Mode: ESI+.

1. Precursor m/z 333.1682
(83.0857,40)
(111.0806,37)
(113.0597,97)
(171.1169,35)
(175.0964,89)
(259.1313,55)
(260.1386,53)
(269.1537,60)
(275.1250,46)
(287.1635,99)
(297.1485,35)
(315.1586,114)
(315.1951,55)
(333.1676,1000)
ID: Losses from the precursor: H2O to 315.1586, CH2O2 to 287.1635. Fragments with one fitting formula: 171.1169 C13H15+, 113.0597 C6H9O2+, 111.0806 C7H11O+, 83.0857 C6H11+. No confident formula. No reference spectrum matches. Eluted at 449 s.

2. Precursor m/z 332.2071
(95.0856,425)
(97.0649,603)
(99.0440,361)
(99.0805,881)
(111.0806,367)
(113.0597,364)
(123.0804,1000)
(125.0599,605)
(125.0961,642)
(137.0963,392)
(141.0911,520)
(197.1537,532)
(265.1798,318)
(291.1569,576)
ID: Best ion formula, uncertain: C16H30NO6+. (p = 0.62). Eluted at 450 s.
Peak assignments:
- 95.0856 C7H11+
- 97.0649 C6H9O+
- 99.0440 C5H7O2+
- 99.0805 C6H11O+
- 111.0806 C7H11O+
- 113.0597 C6H9O2+
- 125.0599 C7H9O2+
- 125.0961 C8H13O+
- 137.0963 C9H13O+
- 141.0911 C8H13O2+
- 197.1537 C12H21O2+

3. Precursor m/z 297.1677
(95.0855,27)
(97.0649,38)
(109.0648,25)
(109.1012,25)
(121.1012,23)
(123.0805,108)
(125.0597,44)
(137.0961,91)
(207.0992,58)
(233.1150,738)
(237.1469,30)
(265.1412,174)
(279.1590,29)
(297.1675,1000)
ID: Best ion formula, uncertain: C14H26NaO5+. This spectrum alone may not be enough to confirm it. (p = 0.77). Eluted at 451 s.
Peak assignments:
- 97.0649 C6H9O+
- 125.0597 C7H9O2+
- 137.0961 C9H13O+
- 207.0992 C10H16NaO3+ loss of C4H10O2
- 237.1469 C12H22NaO3+ loss of C2H4O2
- 265.1412 C13H22NaO4+ loss of CH4O
- 297.1675 C14H26NaO5+ precursor

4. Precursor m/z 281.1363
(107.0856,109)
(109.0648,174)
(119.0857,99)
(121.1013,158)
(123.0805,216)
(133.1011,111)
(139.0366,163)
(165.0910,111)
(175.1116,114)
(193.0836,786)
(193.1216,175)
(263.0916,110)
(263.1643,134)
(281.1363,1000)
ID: Ion C13H22NaO5+, likely [M+Na]+ of C13H22O5; structure open. This ion alone may not settle the call. (p = 0.80). Eluted at 455 s.
Peak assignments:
- 107.0856 C8H11+
- 109.0648 C7H9O+
- 119.0857 C9H11+
- 133.1011 C10H13+
- 139.0366 C5H8NaO3+
- 165.0910 C10H13O2+
- 175.1116 C12H15O+
- 193.0836 C9H14NaO3+ loss of C4H8O2
- 193.1216 C12H17O2+ loss of CH5NaO3
- 281.1363 C13H22NaO5+ precursor

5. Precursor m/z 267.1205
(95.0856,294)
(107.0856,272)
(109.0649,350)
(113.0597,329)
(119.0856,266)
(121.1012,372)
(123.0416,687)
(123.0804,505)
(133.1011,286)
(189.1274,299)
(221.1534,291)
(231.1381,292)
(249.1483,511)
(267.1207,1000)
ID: Ion C12H20NaO5+, likely [M+Na]+ of C12H20O5; structure open. A better scan would help confirm this. (p = 0.81). Eluted at 455 s.
Peak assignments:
- 95.0856 C7H11+
- 107.0856 C8H11+
- 109.0649 C7H9O+
- 113.0597 C6H9O2+
- 119.0856 C9H11+
- 123.0416 C5H8NaO2+
- 133.1011 C10H13+
- 267.1207 C12H20NaO5+ precursor

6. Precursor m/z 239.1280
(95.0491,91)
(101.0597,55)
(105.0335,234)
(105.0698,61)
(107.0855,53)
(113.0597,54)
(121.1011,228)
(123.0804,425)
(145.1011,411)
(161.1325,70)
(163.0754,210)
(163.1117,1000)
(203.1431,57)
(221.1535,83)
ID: Ion C13H19O4+, likely [M+H]+ of C13H18O4; structure open. (p = 0.77). Eluted at 457 s.
Peak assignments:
- 95.0491 C6H7O+
- 101.0597 C5H9O2+
- 105.0335 C7H5O+
- 105.0698 C8H9+
- 107.0855 C8H11+
- 113.0597 C6H9O2+
- 145.1011 C11H13+ loss of C2H6O4
- 161.1325 C12H17+ loss of CH2O4
- 163.0754 C10H11O2+ loss of C3H8O2
- 163.1117 C11H15O+ loss of C2H4O3

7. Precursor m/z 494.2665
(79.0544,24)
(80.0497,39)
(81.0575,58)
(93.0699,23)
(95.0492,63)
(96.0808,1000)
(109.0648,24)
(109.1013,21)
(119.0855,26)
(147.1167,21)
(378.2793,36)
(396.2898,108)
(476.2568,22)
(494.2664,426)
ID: Losses from the precursor: H3PO4 to 396.2898. Candidate ion formulas, none certain: C26H41NO6P+, score 0.74. Top candidate: [M+H]+ of C26H40NO6P. Assuming C26H41NO6P+: main product ions: 396.2898 C26H38NO2+, 96.0808 C6H10N+, 95.0492 C6H7O+. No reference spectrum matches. Eluted at 464 s.

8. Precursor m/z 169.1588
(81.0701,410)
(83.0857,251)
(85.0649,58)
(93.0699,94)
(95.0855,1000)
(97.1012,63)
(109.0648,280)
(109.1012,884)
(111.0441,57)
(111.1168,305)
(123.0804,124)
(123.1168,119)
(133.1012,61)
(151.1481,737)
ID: Ion C11H21O+, likely [M+H]+ of C11H20O; structure open. (p = 0.86). Eluted at 470 s.
Ranked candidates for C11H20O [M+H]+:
- 4,8-Dimethylnona-3,7-dien-2-ol, CC(C)=CCCC(C)=CC(C)O: 0.05
- 5,7-dimethylnon-5-en-2-one, CCC(C)C=C(C)CCC(C)=O: 0.05
- 6,8-dimethylnon-5-en-2-one, CC(=O)CCC=C(C)CC(C)C: 0.05
- 5-methyldec-5-en-2-one, CCCCC=C(C)CCC(C)=O: 0.05
- none of these: 0.80
Peak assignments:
- 81.0701 C6H9+ loss of C5H12O
- 83.0857 C6H11+ loss of C5H10O
- 85.0649 C5H9O+ loss of C6H12
- 95.0855 C7H11+ loss of C4H10O
- 97.1012 C7H13+ loss of C4H8O
- 109.1012 C8H13+ loss of C3H8O
- 111.1168 C8H15+ loss of C3H6O
- 123.1168 C9H15+ loss of C2H6O
- 151.1481 C11H19+ loss of H2O

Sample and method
Source given for the study: environmental samples
Mass spectrometer: Q Exactive
Study design: Non-targeted metabolomics of dissolved organic matter extracted from seawater of a Patagonian fjord. Samples were taken at several stations and depths.
Preparation in this study: DOM solid-phase extracted on PPL cartridges, eluted with methanol; LC-MS on Q Exactive.
Sample metadata: setting: water depth 900 m; material: seawater dissolved organic matter (PPL extract); extract: PPL solid-phase extraction, methanol
Data set: DOM - Patagonia Fjord
Keywords: DOM, non-targted metabolomics, Sea water, Patagonia
